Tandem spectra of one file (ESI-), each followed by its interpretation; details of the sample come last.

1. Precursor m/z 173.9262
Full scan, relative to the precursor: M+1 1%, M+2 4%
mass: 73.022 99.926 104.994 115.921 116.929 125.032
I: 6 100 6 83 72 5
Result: Likely metal adduct ion. Confidence 0.86. Observed at 6.9 min. Collision energy 57.

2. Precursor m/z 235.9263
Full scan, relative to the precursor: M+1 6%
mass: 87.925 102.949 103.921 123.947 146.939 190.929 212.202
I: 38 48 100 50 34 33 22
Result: Likely inorganic or metal-containing ion. Confidence 0.80. Observed at 6.9 min. Collision energy 57.

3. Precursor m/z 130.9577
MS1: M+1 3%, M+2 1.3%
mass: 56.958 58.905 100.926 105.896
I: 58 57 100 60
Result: Likely inorganic or metal-containing ion. Confidence 0.65. Observed at 6.9 min. Collision energy 57.

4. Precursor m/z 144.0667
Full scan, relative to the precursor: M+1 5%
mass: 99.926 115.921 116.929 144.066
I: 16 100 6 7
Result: Ion formula probably C6H10NO3-. This scan alone may not settle the call. Some main peaks are unassigned, so the spectrum may be mixed. Observed at 6.9 min. Collision energy 57.

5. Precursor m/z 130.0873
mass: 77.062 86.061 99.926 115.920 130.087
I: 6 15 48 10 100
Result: Ion formula probably C6H12NO2-. The spectrum may be mixed. Observed at 6.9 min. Collision energy 57.

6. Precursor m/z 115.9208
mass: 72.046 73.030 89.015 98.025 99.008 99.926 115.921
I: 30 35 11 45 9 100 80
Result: No confident formula. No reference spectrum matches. Observed at 6.9 min. Collision energy 57.

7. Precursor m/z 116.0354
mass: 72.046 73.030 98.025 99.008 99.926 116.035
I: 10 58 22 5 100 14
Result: Neutral losses: HNCO to 73.030. Ion formula C4H6NO3-; adduct and structure open. The spectrum may be mixed. Observed at 6.9 min. Collision energy 57.

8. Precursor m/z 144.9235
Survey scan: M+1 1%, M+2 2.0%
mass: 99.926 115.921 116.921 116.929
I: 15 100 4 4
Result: Likely inorganic or metal-containing ion. Confidence 0.80. Observed at 7.0 min. Collision energy 57.

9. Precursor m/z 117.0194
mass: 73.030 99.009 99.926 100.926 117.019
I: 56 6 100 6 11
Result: Neutral losses: CO2 to 73.030. Likely Succinic acid, O=C(O)CCC(=O)O (C4H6O4, [M-H]-). The spectrum may be mixed. Observed at 7.0 min. Collision energy 57.

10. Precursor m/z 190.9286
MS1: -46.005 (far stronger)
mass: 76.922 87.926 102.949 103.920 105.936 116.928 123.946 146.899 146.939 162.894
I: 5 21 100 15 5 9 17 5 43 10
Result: Likely inorganic or metal-containing ion. Confidence 0.80. Observed at 7.0 min. Collision energy 57.

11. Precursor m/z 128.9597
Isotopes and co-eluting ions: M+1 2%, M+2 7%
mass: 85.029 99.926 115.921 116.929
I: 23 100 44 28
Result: Likely inorganic or metal-containing ion. Confidence 0.80. Observed at 7.0 min. Collision energy 57.

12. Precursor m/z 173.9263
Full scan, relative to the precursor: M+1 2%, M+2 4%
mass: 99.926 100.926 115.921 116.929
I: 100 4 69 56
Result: Likely metal adduct ion. Confidence 0.86. Observed at 7.0 min. Collision energy 57.

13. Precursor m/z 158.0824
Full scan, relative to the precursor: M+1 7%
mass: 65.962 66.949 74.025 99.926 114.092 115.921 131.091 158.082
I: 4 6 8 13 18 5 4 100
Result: Neutral losses: CO2 to 114.092. Ion C7H12NO3-, likely [M-H]- of C7H13NO3; structure open. Observed at 7.0 min. Collision energy 57.

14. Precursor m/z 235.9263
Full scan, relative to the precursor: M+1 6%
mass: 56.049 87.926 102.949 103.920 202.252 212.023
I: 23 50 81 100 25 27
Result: Likely inorganic or metal-containing ion. Confidence 0.80. Observed at 7.0 min. Collision energy 57.

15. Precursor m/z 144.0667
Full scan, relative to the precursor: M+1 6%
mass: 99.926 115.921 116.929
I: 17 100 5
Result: Ion formula probably C6H10NO3-. This scan alone may not settle the call. Some main peaks are unassigned, so the spectrum may be mixed. Observed at 7.0 min. Collision energy 57.

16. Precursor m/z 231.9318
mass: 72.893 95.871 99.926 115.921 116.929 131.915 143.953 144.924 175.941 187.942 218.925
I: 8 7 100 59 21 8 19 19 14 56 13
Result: Likely inorganic or metal-containing ion. Confidence 0.80. Observed at 7.0 min. Collision energy 57.

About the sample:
Study organism: Eggerthella lenta
Mass spectrometer: Thermo Q Exactive HF hybrid Orbitrap
Run details: time: 44; material: Bacterial culture supernatant; sample: HR_c_TP3i_3; arg group: HR; time point: TP3; chromatography: HILIC; ACQUITY UPLC BEH Amide (150 x 2.1mm,1.7um)
Title: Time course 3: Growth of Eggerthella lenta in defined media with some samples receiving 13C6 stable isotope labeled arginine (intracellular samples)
